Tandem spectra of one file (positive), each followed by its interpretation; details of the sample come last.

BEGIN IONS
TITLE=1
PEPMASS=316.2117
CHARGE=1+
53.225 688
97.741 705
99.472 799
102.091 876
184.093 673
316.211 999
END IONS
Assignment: Tentative composition C16H30NO5+. A better scan would help confirm this. Much of the strong signal is not assigned to this ion. RT 1453 s. CE 30.

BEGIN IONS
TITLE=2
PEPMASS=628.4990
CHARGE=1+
89.060 999 C4H9O2+
133.085 934 C6H13O3+
160.858 135
177.112 206 C8H17O4+
233.095 137
415.259 237
433.846 131
END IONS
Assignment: Tentatively CCCCCCCCCCCCCCOCCOCCOCCOCCOCCOCCOCCOCCOCCO or a related isomer (C32H66O10, [M+NH4]+). Likely class: Organooxygen compounds. RT 1452 s. CE 30.
Chance of each structure for C32H66O10 [M+NH4]+: CCCCCCCCCCCCCCOCCOCCOCCOCCOCCOCCOCCOCCOCCO (0.65); something else (0.35)

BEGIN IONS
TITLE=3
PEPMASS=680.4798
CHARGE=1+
108.941 545
121.092 682
495.265 947 C30H40O4P+
551.327 999 C34H48O4P+
607.386 575
END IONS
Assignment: Likely Tris(2,4-di-tert-butylphenyl)phosphate, CC(C)(C)c1ccc(OP(=O)(Oc2ccc(C(C)(C)C)cc2C(C)(C)C)Oc2ccc(C(C)(C)C)cc2C(C)(C)C)c(C(C)(C)C)c1 or a close isomer (C42H63O4P, [M+NH4]+). RT 1454 s. CE 30.
Chance of each structure for C42H63O4P [M+NH4]+: Tris(2,4-di-tert-butylphenyl)phosphate, CC(C)(C)c1ccc(OP(=O)(Oc2ccc(C(C)(C)C)cc2C(C)(C)C)Oc2ccc(C(C)(C)C)cc2C(C)(C)C)c(C(C)(C)C)c1 (0.38); tris(2,5-ditert-butylphenyl) phosphate, CC(C)(C)c1ccc(C(C)(C)C)c(OP(=O)(Oc2cc(C(C)(C)C)ccc2C(C)(C)C)Oc2cc(C(C)(C)C)ccc2C(C)(C)C)c1 (0.04); something else (0.58)

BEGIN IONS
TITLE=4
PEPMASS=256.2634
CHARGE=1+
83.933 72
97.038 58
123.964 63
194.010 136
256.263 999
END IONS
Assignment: Tentative composition C16H34NO+. A better scan would help confirm this. RT 1453 s. CE 30.

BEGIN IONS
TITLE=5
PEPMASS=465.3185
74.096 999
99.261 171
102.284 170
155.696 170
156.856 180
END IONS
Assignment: Tentative composition C25H46NaO6+. This ion alone may not settle the call. Much of the strong signal is not assigned to this ion. The spectrum may be mixed. RT 1454 s. CE 30.

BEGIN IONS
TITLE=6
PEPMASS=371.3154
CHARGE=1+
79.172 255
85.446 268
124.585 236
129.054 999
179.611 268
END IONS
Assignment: Composition C22H43O4+; not identified further. A better scan would help confirm this. Much of the strong signal is not assigned to this ion. RT 1453 s. CE 30.

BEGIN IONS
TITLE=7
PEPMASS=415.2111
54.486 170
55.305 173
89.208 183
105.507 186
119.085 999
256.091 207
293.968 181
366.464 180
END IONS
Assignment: Tentative composition C24H31O6+. A better scan would help confirm this. Much of the strong signal is not assigned to this ion. RT 1452 s. CE 30.

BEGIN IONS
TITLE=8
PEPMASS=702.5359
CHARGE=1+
78.130 132
89.060 925 C4H9O2+
92.749 133
133.086 999 C6H13O3+
177.112 179 C8H17O4+
END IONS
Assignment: Ion C35H76NO12+, likely [M+NH4]+ of C35H72O12; structure open. Likely class: Organooxygen compounds. RT 1452 s. CE 30.
Chance of each structure for C35H72O12 [M+NH4]+: CCCCCCCCCCCCCOCCOCCOCCOCCOCCOCCOCCOCCOCCOCCOCCO (0.46); CC(C)CCCCCCCCCCOCCOCCOCCOCCOCCOCCOCCOCCOCCOCCOCCO (0.04); something else (0.50)

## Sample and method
Instrument: Thermo Orbitrap ID-X Tribrid
Run type: pooled QC
Method: positive mode lipidomics, C18
Sample: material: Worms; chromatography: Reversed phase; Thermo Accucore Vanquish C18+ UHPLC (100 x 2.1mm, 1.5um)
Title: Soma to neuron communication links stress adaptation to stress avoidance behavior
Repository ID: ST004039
